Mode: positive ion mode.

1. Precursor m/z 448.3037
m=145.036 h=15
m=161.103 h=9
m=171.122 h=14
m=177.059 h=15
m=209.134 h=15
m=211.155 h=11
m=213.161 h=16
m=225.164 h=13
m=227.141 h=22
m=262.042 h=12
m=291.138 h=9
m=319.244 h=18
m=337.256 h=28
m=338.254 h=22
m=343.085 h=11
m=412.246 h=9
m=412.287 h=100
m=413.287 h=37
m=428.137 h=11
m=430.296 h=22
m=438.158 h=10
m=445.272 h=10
Tentative composition C26H42NO5+. tR 3.7 min.

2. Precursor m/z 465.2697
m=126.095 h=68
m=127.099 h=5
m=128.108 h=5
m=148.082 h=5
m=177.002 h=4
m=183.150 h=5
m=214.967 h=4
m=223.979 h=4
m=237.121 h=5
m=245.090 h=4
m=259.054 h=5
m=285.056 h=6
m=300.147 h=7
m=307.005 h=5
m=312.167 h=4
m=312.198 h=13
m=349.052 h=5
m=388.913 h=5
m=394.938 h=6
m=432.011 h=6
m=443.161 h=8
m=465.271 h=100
Small ions: 128.108 C7H14NO+. tR 2.0 min.

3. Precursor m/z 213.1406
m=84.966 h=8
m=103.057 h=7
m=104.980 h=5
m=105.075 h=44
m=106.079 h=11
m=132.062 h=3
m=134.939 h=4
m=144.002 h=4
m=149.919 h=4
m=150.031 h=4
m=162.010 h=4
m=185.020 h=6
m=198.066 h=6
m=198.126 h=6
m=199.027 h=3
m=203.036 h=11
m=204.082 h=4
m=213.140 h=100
Tentative composition C14H17N2+. This scan alone may not settle the call. tR 2.2 min.

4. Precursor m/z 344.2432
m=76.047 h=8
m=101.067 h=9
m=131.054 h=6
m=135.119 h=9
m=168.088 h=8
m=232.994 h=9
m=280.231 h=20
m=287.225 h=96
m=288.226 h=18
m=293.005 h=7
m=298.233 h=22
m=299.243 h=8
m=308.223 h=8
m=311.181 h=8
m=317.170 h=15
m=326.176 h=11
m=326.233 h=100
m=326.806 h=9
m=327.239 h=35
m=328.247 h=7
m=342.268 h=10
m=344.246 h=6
Likely formula C18H33NO5 ([M+H]+, ion C18H34NO5+). Much of the strong signal is not assigned to this ion. tR 4.8 min.

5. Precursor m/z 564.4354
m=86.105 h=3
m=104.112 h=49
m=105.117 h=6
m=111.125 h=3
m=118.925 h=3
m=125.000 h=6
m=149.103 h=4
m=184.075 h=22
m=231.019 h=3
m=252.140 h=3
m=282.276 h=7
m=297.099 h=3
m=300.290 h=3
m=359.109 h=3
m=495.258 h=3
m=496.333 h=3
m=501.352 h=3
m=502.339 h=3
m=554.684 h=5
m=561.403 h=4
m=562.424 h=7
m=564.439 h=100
The ion is C30H63NO6P+. This scan alone may not settle the call. tR 6.4 min.

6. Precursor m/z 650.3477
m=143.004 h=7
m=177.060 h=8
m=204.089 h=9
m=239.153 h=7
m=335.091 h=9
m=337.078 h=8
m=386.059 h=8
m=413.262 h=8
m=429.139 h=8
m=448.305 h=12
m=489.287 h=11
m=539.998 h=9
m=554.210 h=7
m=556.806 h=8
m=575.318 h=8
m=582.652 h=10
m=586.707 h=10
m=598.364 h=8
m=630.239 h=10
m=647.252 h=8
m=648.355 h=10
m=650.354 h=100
Tentative composition C32H53NNaO11+. This scan alone may not settle the call. tR 3.8 min.

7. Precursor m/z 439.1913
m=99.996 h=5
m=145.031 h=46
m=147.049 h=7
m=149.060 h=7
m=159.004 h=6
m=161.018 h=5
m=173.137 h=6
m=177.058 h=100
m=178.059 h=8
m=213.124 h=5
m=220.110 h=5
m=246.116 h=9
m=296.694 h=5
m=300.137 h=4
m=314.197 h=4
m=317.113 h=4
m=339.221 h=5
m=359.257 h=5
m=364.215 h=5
Tentative composition C21H31N2O6S+. tR 3.6 min.
Annotated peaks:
145.031: C6H9O2S+
149.060: C9H9O2+
159.004: C4H3N2O5+
161.018: C8H5N2S+
173.137: C10H21S+
177.058: C7H13O3S+
213.124: C10H17N2O3+
246.116: C11H20NO3S+
314.197: C16H28NO5+
317.113: C16H17N2O5+

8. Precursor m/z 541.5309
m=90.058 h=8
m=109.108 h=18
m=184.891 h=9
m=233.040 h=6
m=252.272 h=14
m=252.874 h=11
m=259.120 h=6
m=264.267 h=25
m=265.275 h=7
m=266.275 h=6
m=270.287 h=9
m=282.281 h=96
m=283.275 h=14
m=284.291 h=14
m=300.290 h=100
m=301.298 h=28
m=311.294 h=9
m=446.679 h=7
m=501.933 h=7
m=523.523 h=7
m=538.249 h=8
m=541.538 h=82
Likely the lipid Cer 33:1;O2 (C33H65NO3, [M+NH4]+). tR 8.6 min.
Annotated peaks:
282.281: C18H36NO+
283.275: C17H35N2O+
300.290: C18H38NO2+
311.294: C20H39O2+
523.523: C33H67N2O2+

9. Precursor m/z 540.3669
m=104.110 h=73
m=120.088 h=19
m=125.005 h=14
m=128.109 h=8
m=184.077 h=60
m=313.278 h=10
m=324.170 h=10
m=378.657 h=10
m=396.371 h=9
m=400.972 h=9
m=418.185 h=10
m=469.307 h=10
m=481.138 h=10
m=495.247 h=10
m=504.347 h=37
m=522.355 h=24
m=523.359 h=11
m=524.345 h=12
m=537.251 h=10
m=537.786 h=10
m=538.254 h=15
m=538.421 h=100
Tentative composition C26H55NO8P+. tR 5.5 min.

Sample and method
Organism: Homo sapiens
Mass spectrometer: impact
Clinical group: healthy
Method: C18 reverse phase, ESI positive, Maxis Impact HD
Extract: ethanol-water (9:1)
Material: feces
Time: day 12
Study: Malawi Legume Study
